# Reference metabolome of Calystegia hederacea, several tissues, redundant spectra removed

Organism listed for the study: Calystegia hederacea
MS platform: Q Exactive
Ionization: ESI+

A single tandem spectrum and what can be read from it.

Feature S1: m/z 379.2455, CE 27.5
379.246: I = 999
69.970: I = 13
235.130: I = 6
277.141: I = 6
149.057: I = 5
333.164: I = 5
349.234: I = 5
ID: Tentative composition C20H36NaO5+.
